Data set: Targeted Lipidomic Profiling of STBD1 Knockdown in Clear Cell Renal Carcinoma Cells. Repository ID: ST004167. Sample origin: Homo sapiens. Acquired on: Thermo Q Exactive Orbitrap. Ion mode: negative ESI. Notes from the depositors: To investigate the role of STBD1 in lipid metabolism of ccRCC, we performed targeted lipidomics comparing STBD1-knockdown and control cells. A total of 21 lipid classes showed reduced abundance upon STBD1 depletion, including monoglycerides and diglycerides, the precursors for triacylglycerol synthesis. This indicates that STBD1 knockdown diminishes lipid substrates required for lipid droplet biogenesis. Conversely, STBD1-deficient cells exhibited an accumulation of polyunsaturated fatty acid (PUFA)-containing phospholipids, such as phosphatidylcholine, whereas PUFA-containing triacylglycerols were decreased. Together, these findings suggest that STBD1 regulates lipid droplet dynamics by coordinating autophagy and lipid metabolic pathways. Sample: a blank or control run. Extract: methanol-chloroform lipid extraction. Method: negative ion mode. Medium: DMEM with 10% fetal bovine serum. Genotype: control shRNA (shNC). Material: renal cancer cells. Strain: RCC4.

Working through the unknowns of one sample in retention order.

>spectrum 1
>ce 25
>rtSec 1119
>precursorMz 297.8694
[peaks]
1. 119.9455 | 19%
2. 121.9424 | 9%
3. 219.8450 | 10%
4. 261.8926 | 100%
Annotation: Reads as inorganic or metal-containing ion.

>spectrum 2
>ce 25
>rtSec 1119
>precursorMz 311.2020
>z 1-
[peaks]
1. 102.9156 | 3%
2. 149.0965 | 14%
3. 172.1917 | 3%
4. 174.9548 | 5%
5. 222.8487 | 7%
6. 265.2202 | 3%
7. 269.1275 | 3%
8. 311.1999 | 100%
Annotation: Likely formula C21H28O2 ([M-H]-, ion C21H27O2-).

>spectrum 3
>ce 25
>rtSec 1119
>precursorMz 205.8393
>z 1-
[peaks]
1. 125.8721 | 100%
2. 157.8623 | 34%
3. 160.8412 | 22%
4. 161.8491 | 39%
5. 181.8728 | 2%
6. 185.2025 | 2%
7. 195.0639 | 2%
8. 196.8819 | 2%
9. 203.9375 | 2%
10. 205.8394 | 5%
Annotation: Reads as inorganic or metal-containing ion.

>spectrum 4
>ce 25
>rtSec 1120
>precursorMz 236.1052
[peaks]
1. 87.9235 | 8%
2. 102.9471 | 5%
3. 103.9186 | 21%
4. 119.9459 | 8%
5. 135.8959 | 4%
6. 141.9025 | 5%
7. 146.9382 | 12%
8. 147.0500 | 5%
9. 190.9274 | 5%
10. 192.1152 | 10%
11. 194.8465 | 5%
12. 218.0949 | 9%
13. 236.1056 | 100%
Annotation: Reads as inorganic or metal-containing ion. A better scan would help confirm this. The spectrum may be mixed.

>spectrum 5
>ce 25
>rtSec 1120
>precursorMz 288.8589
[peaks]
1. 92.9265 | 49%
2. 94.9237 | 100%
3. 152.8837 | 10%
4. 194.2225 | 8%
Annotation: Reads as inorganic or metal-containing ion.

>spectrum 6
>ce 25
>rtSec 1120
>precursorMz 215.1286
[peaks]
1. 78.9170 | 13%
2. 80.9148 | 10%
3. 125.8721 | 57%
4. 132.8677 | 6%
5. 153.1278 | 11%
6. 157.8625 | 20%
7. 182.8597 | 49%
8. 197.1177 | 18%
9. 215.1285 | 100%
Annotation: Tentative composition C11H19O4-. A better scan would help confirm this.

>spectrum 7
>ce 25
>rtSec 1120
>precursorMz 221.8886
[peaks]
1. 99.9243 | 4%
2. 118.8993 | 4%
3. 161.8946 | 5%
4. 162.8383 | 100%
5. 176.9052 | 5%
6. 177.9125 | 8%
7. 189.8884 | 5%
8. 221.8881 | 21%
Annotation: Reads as inorganic or metal-containing ion.

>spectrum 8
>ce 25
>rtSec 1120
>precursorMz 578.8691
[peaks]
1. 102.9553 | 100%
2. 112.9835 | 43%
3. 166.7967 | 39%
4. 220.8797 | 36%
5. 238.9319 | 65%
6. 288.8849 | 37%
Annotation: Reads as inorganic or metal-containing ion. A better scan would help confirm this.

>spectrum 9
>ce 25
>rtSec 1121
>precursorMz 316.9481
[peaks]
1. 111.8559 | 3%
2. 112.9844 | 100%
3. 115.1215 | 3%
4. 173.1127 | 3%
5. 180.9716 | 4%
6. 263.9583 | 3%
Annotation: Reads as inorganic or metal-containing ion.

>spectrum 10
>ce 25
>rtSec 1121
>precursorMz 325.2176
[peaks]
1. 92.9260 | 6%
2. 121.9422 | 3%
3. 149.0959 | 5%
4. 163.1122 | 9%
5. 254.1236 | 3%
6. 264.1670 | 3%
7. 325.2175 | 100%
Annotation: Tentative composition C22H29O2-.

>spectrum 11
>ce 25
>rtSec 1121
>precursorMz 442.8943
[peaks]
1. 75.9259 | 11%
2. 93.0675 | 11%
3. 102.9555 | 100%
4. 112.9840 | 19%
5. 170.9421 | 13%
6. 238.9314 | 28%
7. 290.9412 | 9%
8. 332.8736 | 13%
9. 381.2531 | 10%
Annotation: Reads as inorganic or metal-containing ion.

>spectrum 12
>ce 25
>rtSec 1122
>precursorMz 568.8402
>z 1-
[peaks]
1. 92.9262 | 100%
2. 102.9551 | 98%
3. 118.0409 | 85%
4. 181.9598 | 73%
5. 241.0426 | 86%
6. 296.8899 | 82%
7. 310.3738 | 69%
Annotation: Reads as inorganic or metal-containing ion. A better scan would help confirm this.

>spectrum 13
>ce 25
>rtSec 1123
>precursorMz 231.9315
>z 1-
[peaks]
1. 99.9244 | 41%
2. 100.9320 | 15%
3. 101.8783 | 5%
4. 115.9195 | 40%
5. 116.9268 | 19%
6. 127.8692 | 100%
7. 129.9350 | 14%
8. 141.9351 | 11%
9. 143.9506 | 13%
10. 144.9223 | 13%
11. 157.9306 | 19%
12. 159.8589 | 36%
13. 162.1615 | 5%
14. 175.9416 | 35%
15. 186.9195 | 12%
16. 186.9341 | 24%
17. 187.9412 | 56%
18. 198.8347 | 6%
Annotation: Reads as inorganic or metal-containing ion.

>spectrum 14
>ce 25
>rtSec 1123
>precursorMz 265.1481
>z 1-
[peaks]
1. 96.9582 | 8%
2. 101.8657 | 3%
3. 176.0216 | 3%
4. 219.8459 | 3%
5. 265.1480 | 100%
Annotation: Tentative composition C12H25O4S-.

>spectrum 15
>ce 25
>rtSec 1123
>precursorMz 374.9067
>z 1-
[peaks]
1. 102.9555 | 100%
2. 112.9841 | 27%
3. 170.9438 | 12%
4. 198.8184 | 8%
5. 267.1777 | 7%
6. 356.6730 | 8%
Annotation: Likely salt cluster ion: C5H5O10ClNa5-.

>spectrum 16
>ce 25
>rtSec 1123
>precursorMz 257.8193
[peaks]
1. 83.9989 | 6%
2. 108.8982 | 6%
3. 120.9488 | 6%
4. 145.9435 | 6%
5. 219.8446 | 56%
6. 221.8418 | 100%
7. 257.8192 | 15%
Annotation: Reads as inorganic or metal-containing ion. A better scan would help confirm this.

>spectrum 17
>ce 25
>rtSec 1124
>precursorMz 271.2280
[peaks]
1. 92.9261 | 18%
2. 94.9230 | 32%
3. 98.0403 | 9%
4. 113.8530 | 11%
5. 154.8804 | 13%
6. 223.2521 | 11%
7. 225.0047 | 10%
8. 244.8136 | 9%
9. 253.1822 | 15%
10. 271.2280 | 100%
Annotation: Tentative composition C16H31O3-. A better scan would help confirm this. The spectrum may be mixed.

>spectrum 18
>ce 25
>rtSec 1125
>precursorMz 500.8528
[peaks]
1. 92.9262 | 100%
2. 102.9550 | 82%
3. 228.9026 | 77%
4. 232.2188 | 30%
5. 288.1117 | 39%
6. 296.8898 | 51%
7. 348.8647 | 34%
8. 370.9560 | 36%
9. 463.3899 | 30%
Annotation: Reads as inorganic or metal-containing ion.

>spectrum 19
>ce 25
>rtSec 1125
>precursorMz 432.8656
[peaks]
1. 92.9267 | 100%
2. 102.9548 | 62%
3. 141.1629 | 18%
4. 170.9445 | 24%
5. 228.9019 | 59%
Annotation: Reads as inorganic or metal-containing ion.

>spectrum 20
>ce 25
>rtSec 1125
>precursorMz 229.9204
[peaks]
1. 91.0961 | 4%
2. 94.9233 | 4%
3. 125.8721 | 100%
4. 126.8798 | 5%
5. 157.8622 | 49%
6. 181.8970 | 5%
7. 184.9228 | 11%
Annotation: Reads as inorganic or metal-containing ion.

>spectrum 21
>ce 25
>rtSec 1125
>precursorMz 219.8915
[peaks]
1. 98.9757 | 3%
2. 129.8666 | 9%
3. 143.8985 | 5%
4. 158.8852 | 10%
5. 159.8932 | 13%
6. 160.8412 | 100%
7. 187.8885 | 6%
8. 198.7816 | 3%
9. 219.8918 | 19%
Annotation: Reads as inorganic or metal-containing ion. The spectrum may be mixed.

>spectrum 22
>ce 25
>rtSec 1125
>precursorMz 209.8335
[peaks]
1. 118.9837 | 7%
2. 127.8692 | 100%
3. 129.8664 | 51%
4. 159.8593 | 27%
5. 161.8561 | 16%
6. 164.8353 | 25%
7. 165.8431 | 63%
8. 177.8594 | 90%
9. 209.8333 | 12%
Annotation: Reads as inorganic or metal-containing ion.

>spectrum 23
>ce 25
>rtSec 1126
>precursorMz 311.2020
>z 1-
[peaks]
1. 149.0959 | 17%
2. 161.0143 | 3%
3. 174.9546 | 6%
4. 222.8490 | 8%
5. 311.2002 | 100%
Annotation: Likely formula C21H28O2 ([M-H]-, ion C21H27O2-).

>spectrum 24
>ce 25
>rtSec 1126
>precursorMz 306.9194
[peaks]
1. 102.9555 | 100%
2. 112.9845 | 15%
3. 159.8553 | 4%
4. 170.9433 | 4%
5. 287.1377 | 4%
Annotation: Reads as inorganic or metal-containing ion.

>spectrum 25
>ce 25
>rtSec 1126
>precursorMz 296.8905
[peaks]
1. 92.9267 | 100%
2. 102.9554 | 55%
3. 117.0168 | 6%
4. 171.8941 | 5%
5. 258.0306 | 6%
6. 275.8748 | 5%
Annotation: Reads as inorganic or metal-containing ion.
